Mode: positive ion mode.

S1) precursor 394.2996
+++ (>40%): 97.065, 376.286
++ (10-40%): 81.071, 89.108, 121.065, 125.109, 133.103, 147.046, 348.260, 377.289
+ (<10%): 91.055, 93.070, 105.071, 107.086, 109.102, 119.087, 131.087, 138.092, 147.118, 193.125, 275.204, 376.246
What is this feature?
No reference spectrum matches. No confident formula. By mass alone: 121.065 C8H9O+, 107.086 C8H11+, 105.071 C8H9+, 97.065 C6H9O+, 93.070 C7H9+, 91.055 C7H7+. Retention time: 3.7 min.

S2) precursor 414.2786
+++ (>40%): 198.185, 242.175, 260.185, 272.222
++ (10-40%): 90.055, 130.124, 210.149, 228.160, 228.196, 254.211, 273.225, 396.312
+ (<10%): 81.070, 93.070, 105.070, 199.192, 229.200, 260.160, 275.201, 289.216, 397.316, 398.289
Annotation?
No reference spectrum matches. No confident formula. By mass alone: 105.070 C8H9+, 93.070 C7H9+, 90.055 C3H8NO2+, 81.070 C6H9+. Retention time: 3.7 min.

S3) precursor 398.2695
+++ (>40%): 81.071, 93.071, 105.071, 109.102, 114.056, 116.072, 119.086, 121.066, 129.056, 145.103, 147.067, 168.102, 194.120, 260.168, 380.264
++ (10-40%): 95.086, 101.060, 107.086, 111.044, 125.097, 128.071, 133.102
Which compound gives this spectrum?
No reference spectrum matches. No confident formula. By mass alone: 133.102 C10H13+, 128.071 C6H10NO2+, 125.097 C8H13O+, 119.086 C9H11+, 111.044 C6H7O2+, 109.102 C8H13+, 107.086 C8H11+, 105.071 C8H9+, 101.060 C5H9O2+, 95.086 C7H11+, 93.071 C7H9+, 81.071 C6H9+. Retention time: 3.7 min.

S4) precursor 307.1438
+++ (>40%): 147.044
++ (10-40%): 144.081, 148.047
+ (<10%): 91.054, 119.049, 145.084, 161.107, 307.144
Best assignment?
Tentatively O=C(C=Cc1ccc(O)cc1)NCCc1c[nH]c2ccccc12 (C19H18N2O2, [M+H]+). Retention time: 3.7 min.
Ranked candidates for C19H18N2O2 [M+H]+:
O=C(C=Cc1ccc(O)cc1)NCCc1c[nH]c2ccccc12, p=57%
O=C(C=Cc1ccc(O)cc1)NCCc1cc2ccccc2[nH]1, p=3%
other, p=40%
Assigned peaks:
307.144 C19H19N2O2+ (precursor)
147.044 C9H7O2+ (loss of C10H12N2)
144.081 C10H10N+ (loss of C9H9NO2)
119.049 C8H7O+ (loss of C11H12N2O)

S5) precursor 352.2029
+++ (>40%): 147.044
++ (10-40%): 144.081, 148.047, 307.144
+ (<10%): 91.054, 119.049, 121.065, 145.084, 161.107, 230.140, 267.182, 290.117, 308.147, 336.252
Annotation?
Best ion formula, uncertain: C21H26N3O2+. Retention time: 3.7 min.
Assigned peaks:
307.144 C19H19N2O2+ (loss of C2H7N)
161.107 C10H13N2+ (loss of C11H13NO2)
147.044 C9H7O2+
144.081 C10H10N+

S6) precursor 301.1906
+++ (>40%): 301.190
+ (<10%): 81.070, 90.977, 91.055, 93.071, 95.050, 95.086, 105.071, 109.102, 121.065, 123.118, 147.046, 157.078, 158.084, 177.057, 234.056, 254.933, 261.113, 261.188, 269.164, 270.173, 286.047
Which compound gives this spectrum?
Best ion formula, uncertain: C18H25N2O2+. Retention time: 3.7 min.
Assigned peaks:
301.190 C18H25N2O2+ (precursor)
270.173 C17H22N2O+•
269.164 C17H21N2O+ (loss of CH4O)
158.084 C10H10N2+•
121.065 C8H9O+ (loss of C10H16N2O)
109.102 C8H13+ (loss of C10H12N2O2)
105.071 C8H9+ (loss of C10H16N2O2)
95.086 C7H11+
95.050 C6H7O+
93.071 C7H9+
91.055 C7H7+
81.070 C6H9+

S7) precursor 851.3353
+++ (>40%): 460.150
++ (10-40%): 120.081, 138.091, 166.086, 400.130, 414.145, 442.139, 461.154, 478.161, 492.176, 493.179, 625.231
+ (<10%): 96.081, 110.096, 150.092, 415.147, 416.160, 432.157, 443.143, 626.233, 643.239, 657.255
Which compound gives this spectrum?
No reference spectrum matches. No confident formula. By mass alone: 138.091 C8H12NO+, 120.081 C8H10N+, 110.096 C7H12N+. Retention time: 3.7 min.

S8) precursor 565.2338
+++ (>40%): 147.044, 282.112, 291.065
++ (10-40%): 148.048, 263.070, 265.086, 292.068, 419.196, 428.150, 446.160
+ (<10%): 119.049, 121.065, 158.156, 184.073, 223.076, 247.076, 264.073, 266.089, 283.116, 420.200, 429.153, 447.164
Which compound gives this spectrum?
Tentatively O=C(C=Cc1ccc2c(c1)C(C(=O)NCCc1ccc(O)cc1)C(c1ccc(O)cc1)O2)NCCc1ccc(O)cc1 (C34H32N2O6, [M+H]+). Retention time: 3.7 min.
Ranked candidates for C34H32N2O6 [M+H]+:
O=C(C=Cc1ccc2c(c1)C(C(=O)NCCc1ccc(O)cc1)C(c1ccc(O)cc1)O2)NCCc1ccc(O)cc1, p=60%
other, p=40%
Assigned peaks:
446.160 C26H24NO6+ (loss of C8H9N)
428.150 C26H22NO5+ (loss of C8H11NO)
419.196 C25H27N2O4+ (loss of C9H6O2)
291.065 C18H11O4+
282.112 C17H16NO3+
265.086 C17H13O3+
263.070 C17H11O3+
247.076 C17H11O2+
223.076 C15H11O2+
147.044 C9H7O2+
121.065 C8H9O+
119.049 C8H7O+

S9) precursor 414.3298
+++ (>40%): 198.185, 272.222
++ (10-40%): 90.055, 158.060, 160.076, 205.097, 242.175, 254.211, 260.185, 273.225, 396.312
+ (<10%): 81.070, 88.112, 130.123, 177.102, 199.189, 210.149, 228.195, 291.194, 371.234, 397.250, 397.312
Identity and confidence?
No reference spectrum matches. No confident formula. By mass alone: 90.055 C3H8NO2+, 88.112 C5H14N+, 81.070 C6H9+. Retention time: 3.7 min.

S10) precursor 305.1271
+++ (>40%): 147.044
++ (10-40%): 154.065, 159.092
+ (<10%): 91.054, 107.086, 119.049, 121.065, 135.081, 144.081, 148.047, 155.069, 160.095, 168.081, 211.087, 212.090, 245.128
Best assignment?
Ion C19H17N2O2+, likely [M+H]+ of C19H16N2O2; structure open. Retention time: 3.7 min.
Ranked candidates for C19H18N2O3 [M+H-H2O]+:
N-(p-Coumaroyl) serotonin, O=C(C=Cc1ccc(O)cc1)NCCc1c[nH]c2ccc(O)cc12, p=12%
other, p=88%
Assigned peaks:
211.087 C13H11N2O+ (loss of C6H6O)
159.092 C10H11N2+ (loss of C9H6O2)
154.065 C11H8N+ (loss of C8H9NO2)
147.044 C9H7O2+ (loss of C10H10N2)
144.081 C10H10N+ (loss of C9H7NO2)
119.049 C8H7O+ (loss of C11H10N2O)

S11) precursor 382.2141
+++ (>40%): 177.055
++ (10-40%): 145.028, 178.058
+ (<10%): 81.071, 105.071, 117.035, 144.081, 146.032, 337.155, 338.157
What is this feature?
Ion C22H28N3O3+, likely [M+NH4]+ of C22H24N2O3; structure open. Retention time: 3.7 min.
Ranked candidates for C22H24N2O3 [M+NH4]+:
COc1cc(C=CC(=O)NCCCCc2c[nH]c3ccccc23)ccc1O (in silico), p=7%
CCOc1ccc(C=CC(=O)NCCc2c[nH]c3ccccc23)cc1OC, p=5%
other, p=88%
Assigned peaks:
337.155 C20H21N2O3+ (loss of C2H7N)
177.055 C10H9O3+
145.028 C9H5O2+

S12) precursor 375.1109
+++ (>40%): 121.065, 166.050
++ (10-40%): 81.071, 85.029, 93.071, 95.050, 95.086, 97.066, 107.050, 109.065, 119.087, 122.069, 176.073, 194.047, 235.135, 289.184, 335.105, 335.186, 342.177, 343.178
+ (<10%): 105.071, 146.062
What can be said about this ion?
Tentatively COc1cc(C=CC(=O)NCCc2c[nH]c3ccccc23)ccc1O (C20H20N2O3, [M+K]+). This ion alone may not settle the call. Retention time: 3.7 min.
Assigned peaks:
335.105 C19H20KO3+ (loss of CN2)
235.135 C17H17N+•
166.050 C8H8NO3+
121.065 C8H9O+
109.065 C7H9O+
105.071 C8H9+
97.066 C6H9O+
95.086 C7H11+
95.050 C6H7O+
93.071 C7H9+
85.029 C4H5O2+

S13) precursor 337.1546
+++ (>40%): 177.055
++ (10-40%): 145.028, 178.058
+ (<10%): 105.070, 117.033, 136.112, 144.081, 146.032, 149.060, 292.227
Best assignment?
[M+H]+ of C20H20N2O3, probably COc1cc(C=CC(=O)NCCc2c[nH]c3ccccc23)ccc1O. Retention time: 3.8 min.
Ranked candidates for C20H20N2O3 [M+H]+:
COc1cc(C=CC(=O)NCCc2c[nH]c3ccccc23)ccc1O, p=76%
other, p=24%
Assigned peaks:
177.055 C10H9O3+ feruloyl acylium
145.028 C9H5O2+ (loss of C11H16N2O)
144.081 C10H10N+ (piece *CCc1c[nH]c2ccccc12)

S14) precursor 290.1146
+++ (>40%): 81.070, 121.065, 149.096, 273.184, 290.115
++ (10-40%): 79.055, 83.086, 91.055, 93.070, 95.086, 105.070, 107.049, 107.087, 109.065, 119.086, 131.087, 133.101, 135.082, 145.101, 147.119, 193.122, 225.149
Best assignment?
Ion C17H17NNaO2+, likely [M+Na]+ of C17H17NO2; structure open. This ion alone may not settle the call. Retention time: 3.8 min.
Assigned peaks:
290.115 C17H17NNaO2+ (precursor)
149.096 C10H13O+ (loss of C7H4NNaO)
145.101 C11H13+ (loss of C6H4NNaO2)
133.101 C10H13+ (loss of C7H4NNaO2)
121.065 C8H9O+ (loss of C9H8NNaO)
119.086 C9H11+ (loss of C8H6NNaO2)
109.065 C7H9O+ (loss of C10H8NNaO)
107.049 C7H7O+ (loss of C10H10NNaO)
105.070 C8H9+ (loss of C9H8NNaO2)
95.086 C7H11+ (loss of C10H6NNaO2)
93.070 C7H9+ (loss of C10H8NNaO2)
91.055 C7H7+ (loss of C10H10NNaO2)
83.086 C6H11+
81.070 C6H9+
79.055 C6H7+

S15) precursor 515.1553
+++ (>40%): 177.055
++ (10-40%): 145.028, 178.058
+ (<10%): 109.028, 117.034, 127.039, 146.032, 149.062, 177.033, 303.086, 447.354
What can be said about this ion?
Ion C26H27O11+, likely [M+H]+ of C26H26O11; structure open. Retention time: 3.8 min.
Ranked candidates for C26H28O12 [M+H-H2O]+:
COc1cc(C=CC(=O)OC2C(O)C(O)C(O)C(OC(=O)C=Cc3ccc(O)c(OC)c3)C2O)ccc1O, p=9%
COc1cc(C=CC(=O)OC2C(O)C(O)C(OC(=O)C=Cc3ccc(O)c(OC)c3)C(O)C2O)ccc1O, p=6%
other, p=85%
Assigned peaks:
303.086 C16H15O6+
177.055 C10H9O3+
145.028 C9H5O2+

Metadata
Organism or sample type: Zea mays with Bacillus subtilis
Mass spectrometer: Q-Exactive
Preparation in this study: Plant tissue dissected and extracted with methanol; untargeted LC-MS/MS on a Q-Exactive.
Material: corn plant tissue
Extract: methanol
Treatment: Bacillus subtilis inoculation
Study: Corn-Bacillus Interaction V
